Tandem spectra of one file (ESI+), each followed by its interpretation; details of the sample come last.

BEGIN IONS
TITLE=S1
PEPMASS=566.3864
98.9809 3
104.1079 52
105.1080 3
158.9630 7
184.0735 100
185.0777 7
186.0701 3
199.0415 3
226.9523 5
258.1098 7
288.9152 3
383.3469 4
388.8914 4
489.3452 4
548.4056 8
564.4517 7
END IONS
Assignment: Best ion formula, uncertain: C28H57NO8P+. Likely class: Glycerophospholipids. (p = 0.59). It comes off at 462 s.
Peak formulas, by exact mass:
  m/z 104.1079 C5H14NO+

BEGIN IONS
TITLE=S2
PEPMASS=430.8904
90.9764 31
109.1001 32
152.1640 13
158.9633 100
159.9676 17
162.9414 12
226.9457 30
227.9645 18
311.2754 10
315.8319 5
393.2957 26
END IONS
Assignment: Reads as inorganic or metal-containing ion. (p = 0.80). It comes off at 553 s.

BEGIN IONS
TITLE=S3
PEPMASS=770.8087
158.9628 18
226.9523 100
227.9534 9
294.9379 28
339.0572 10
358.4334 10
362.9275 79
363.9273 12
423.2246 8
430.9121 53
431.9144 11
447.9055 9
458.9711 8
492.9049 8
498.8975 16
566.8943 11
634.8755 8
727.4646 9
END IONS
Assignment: Reads as salt cluster ion (C9H11O22PNa10K+). (p = 0.65). It comes off at 587 s.

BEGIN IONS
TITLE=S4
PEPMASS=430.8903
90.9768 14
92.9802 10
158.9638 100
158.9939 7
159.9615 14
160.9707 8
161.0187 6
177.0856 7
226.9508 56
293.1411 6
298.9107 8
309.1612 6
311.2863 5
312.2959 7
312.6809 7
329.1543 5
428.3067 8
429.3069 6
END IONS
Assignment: Reads as inorganic or metal-containing ion. (p = 0.80). It comes off at 615 s.

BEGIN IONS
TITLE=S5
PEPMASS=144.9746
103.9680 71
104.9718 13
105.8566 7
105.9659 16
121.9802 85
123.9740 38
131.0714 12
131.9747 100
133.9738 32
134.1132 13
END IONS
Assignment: Reads as inorganic or metal-containing ion. (p = 0.80). It comes off at 616 s.

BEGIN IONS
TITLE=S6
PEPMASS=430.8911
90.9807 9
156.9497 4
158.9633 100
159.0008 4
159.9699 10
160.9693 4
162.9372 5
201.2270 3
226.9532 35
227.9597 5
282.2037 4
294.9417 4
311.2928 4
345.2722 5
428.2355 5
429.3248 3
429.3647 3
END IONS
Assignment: Reads as inorganic or metal-containing ion. (p = 0.80). It comes off at 649 s.

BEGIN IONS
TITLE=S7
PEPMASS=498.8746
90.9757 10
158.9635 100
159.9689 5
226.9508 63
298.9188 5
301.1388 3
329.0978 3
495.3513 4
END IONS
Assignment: Reads as inorganic or metal-containing ion. (p = 0.80). It comes off at 675 s.

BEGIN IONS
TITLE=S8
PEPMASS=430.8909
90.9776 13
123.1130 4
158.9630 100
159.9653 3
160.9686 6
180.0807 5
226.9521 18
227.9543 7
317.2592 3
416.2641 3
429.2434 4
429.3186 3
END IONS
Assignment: Reads as inorganic or metal-containing ion. (p = 0.80). It comes off at 680 s.

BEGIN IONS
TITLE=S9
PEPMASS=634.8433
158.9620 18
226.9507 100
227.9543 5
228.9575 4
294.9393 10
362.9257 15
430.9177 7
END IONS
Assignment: Reads as inorganic or metal-containing ion. (p = 0.80). It comes off at 681 s.

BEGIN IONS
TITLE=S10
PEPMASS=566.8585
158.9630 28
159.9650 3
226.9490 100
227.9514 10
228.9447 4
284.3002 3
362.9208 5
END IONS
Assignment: Reads as inorganic or metal-containing ion. (p = 0.80). It comes off at 712 s.

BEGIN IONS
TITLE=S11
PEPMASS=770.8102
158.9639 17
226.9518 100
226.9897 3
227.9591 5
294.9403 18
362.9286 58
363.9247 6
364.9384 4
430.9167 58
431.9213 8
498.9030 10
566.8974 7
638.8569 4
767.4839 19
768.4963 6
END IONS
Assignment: Reads as salt cluster ion (C9H11O22PNa10K+). (p = 0.65). It comes off at 719 s.

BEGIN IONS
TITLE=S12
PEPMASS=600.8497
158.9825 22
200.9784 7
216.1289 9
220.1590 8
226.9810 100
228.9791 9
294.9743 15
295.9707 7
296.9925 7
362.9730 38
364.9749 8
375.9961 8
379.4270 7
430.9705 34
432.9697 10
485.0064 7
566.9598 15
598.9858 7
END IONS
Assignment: Reads as inorganic or metal-containing ion. This scan alone may not settle the call. (p = 0.77). It comes off at 760 s.

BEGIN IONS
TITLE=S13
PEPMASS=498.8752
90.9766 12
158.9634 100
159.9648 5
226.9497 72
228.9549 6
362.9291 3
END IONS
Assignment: Reads as inorganic or metal-containing ion. (p = 0.80). It comes off at 777 s.

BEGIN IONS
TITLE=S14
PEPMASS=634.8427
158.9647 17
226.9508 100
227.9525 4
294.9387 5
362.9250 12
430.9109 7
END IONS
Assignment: Reads as inorganic or metal-containing ion. (p = 0.80). It comes off at 778 s.

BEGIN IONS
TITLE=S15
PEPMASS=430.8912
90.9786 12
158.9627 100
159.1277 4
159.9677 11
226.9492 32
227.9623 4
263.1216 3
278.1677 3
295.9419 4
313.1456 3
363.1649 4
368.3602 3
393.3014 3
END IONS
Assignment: Reads as inorganic or metal-containing ion. (p = 0.80). It comes off at 779 s.

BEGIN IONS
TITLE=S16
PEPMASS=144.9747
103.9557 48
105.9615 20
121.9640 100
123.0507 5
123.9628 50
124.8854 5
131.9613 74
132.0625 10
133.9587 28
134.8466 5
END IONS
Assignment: Reads as inorganic or metal-containing ion. (p = 0.80). It comes off at 781 s.

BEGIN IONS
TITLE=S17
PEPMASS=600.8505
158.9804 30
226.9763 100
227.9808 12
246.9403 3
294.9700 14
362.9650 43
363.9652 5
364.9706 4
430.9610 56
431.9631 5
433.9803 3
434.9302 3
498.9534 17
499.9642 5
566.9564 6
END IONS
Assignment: Reads as inorganic or metal-containing ion. This scan alone may not settle the call. (p = 0.74). It comes off at 791 s.

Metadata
Study organism: Scleractinia
Mass spectrometer: maXis
Preparation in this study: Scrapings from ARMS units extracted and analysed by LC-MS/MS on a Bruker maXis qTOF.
This injection: setting: coral reef with pH gradient, Papua New Guinea; material: ARMS unit scrapings; method: maXis qTOF LC-MS
Title: Papua New Guinea pH gradient ARMS
MassIVE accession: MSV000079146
